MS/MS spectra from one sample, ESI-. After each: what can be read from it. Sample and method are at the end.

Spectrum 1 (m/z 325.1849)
325.183	999	precursor
183.011	343	C8H7O3S-
184.019	32
197.027	23	C9H9O3S-
ID: Tentatively 4-dodecan-6-ylbenzenesulfonic acid, CCCCCCC(CCCCC)c1ccc(S(=O)(=O)O)cc1 or a related isomer (C18H30O3S, [M-H]-). Class: Benzene and substituted derivatives. Estimated probability 0.52. It comes off at 11.6 min. CE 35.
Ranked candidates for C18H30O3S [M-H]-: 4-dodecan-3-ylbenzenesulfonic acid, CCCCCCCCCC(CC)c1ccc(S(=O)(=O)O)cc1 30% | 4-dodecan-2-ylbenzenesulfonic acid, CCCCCCCCCCC(C)c1ccc(S(=O)(=O)O)cc1 9% | 4-dodecan-6-ylbenzenesulfonic acid, CCCCCCC(CCCCC)c1ccc(S(=O)(=O)O)cc1 3% | 4-(4,6,8-trimethylnonan-3-yl)benzenesulfonic acid, CCC(c1ccc(S(=O)(=O)O)cc1)C(C)CC(C)CC(C)C 3% | not listed 55%

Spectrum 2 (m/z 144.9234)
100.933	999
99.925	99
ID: Reads as inorganic or metal-containing ion. Estimated probability 0.80. It comes off at 11.6 min. CE 35.

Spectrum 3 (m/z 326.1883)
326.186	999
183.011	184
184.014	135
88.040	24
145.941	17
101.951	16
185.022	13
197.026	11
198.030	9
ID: Likely formula C18H30O3S ([M-H]-, ion C18H29O3S-). Class: Benzene and substituted derivatives. What was isolated is the M+1 isotope of that ion. Estimated probability 0.93. It comes off at 11.6 min. CE 35.

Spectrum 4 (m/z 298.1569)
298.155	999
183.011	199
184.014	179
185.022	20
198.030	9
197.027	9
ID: The ion is C16H25O3S-. What was isolated is the M+1 isotope of that ion. It comes off at 11.6 min. CE 35.

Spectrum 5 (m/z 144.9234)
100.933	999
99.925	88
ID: Reads as inorganic or metal-containing ion. Estimated probability 0.80. It comes off at 11.6 min. CE 35.

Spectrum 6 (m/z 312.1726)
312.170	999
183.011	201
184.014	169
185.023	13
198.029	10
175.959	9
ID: Likely formula C17H28O3S ([M-H]-, ion C17H27O3S-). Class: Benzene and substituted derivatives. What was isolated is the M+1 isotope of that ion. Estimated probability 0.93. It comes off at 11.6 min. CE 35.

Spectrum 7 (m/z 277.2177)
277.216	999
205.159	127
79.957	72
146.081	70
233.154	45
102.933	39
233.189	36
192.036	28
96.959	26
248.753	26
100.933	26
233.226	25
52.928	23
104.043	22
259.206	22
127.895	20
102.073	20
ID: The ion is C18H29O2-. It comes off at 11.6 min. CE 35.

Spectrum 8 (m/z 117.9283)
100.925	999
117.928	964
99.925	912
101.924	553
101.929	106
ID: Reads as inorganic or metal-containing ion. A better scan would help confirm this. Estimated probability 0.78. The spectrum may be mixed. It comes off at 11.6 min. CE 35.

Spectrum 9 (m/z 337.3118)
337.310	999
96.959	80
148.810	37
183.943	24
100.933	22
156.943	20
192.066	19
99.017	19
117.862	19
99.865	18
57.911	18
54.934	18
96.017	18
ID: Best ion formula, uncertain: C22H41O2-. May be an in-source fragment. It comes off at 11.6 min. CE 35.

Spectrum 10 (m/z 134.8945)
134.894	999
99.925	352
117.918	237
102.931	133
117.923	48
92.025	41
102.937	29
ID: Reads as inorganic or metal-containing ion. Estimated probability 0.80. It comes off at 11.6 min. CE 35.

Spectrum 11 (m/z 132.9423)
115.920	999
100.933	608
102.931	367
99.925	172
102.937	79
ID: Reads as inorganic or metal-containing ion. Estimated probability 0.80. The spectrum may be mixed. It comes off at 11.6 min. CE 35.

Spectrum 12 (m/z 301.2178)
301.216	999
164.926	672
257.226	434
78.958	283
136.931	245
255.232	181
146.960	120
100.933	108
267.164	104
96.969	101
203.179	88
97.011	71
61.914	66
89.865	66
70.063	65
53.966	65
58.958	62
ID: The ion is C20H29O2-. Much of the strong signal is not assigned to this ion. It comes off at 11.6 min. CE 35.

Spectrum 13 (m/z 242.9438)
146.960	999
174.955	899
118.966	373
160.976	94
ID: Reads as inorganic or metal-containing ion. A better scan would help confirm this. Estimated probability 0.78. It comes off at 11.6 min. CE 35.

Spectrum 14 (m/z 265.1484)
96.959	999	HO4S-
265.147	904	precursor
78.958	200
ID: [M-H]- of C12H26O4S; probably Dodecyl sulfate, CCCCCCCCCCCCOS(=O)(=O)O or a near isomer. Class: Organic sulfuric acids and derivatives. Estimated probability 0.90. It comes off at 11.6 min. CE 35.
Ranked candidates for C12H26O4S [M-H]-: Dodecyl sulfate, CCCCCCCCCCCCOS(=O)(=O)O 90% | not listed 10%

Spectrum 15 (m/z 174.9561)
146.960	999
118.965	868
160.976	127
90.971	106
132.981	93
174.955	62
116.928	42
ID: Likely calcium adduct ion: CaC3H3O6-. Estimated probability 0.89. It comes off at 11.6 min. CE 35.

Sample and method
Organism or sample type: Homo sapiens
Instrument: Thermo Fusion Tribrid Orbitrap
This injection: material: colon biopsy; clinical group: ulcerative colitis; treatment: before FMT-AID; sample source: Biopsy; factor: Pre-FMT; chromatography: Reversed phase; ACQUITY UPLC CSH C18 (100 x 1 mm, 1.7 um)
Data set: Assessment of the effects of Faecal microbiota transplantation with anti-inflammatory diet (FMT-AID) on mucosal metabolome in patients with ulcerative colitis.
